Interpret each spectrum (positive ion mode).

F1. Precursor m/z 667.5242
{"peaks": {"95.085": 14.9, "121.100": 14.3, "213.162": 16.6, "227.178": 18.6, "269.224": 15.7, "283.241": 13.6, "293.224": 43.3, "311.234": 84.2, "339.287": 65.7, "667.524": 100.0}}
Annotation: C43H71O5+; most likely C43H70O5 as [M+H]+. No structure assigned. tR 57.9 min.
Peak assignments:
  667.524 = C43H71O5+ precursor
  339.287 = C21H39O3+
  311.234 = C22H31O+
  293.224 = C22H29+
  283.241 = C21H31+
  269.224 = C20H29+
  227.178 = C17H23+
  213.162 = C16H21+
  121.100 = C9H13+
  95.085 = C7H11+

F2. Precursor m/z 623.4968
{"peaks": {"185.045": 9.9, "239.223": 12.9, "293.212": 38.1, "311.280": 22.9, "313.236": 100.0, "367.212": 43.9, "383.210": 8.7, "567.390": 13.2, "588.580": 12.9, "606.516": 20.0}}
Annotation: Ion formula C41H67O4+; adduct and structure open. This scan alone may not settle the call. tR 57.7 min.

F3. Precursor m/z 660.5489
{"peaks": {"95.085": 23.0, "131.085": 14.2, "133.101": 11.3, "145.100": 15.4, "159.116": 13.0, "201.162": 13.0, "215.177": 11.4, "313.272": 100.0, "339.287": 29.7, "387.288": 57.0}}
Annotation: Ion formula probably C41H74NO5+. tR 58.4 min.
Peak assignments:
  387.288 = C25H39O3+
  339.287 = C21H39O3+
  313.272 = C19H37O3+
  201.162 = C15H21+
  159.116 = C12H15+
  145.100 = C11H13+
  133.101 = C10H13+
  131.085 = C10H11+
  95.085 = C7H11+

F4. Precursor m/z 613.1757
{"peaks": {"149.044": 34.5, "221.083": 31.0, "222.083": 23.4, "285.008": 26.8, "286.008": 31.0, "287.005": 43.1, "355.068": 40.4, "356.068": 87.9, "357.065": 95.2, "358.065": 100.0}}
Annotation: By mass alone: 149.044 C5H9O5+. No confident formula. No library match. tR 57.7 min.

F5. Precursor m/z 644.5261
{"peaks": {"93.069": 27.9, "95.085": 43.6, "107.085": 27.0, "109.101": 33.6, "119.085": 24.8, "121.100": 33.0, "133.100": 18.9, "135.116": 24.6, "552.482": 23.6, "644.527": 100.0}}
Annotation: By mass alone: 135.116 C10H15+, 133.100 C10H13+, 121.100 C9H13+, 119.085 C9H11+, 109.101 C8H13+, 107.085 C8H11+, 95.085 C7H11+, 93.069 C7H9+. No confident formula. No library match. tR 57.7 min.

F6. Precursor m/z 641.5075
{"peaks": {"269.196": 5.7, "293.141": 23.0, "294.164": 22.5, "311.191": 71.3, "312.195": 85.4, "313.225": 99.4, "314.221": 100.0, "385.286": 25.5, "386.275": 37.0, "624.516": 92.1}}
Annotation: Ion formula probably C41H69O5+. This scan alone may not settle the call. tR 57.6 min.

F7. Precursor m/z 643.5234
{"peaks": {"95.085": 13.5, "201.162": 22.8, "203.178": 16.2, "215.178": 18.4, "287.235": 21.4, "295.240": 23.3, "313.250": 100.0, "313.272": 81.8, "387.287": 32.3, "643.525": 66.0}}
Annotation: C41H71O5+; most likely C41H70O5 as [M+H]+. No structure assigned. Likely class: Glycerolipids. tR 58.5 min.
Peak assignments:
  643.525 = C41H71O5+ precursor
  387.287 = C25H39O3+
  313.272 = C19H37O3+
  313.250 = C22H33O+
  295.240 = C22H31+
  287.235 = C20H31O+
  215.178 = C16H23+
  203.178 = C15H23+
  201.162 = C15H21+
  95.085 = C7H11+

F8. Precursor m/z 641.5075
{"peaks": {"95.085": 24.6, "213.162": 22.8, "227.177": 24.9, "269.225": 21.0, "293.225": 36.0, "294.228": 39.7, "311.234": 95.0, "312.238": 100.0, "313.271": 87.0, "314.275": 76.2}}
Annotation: Ion formula probably C41H69O5+. tR 57.6 min.
Peak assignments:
  313.271 = C19H37O3+
  311.234 = C22H31O+
  293.225 = C22H29+
  269.225 = C20H29+
  227.177 = C17H23+
  213.162 = C16H21+
  95.085 = C7H11+

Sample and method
Source: Mus musculus
Material: lung
Strain: C57BL/6J
Method: LC-MS/MS lipidomics, HSS T3 column, Velos Orbitrap, positive mode
Data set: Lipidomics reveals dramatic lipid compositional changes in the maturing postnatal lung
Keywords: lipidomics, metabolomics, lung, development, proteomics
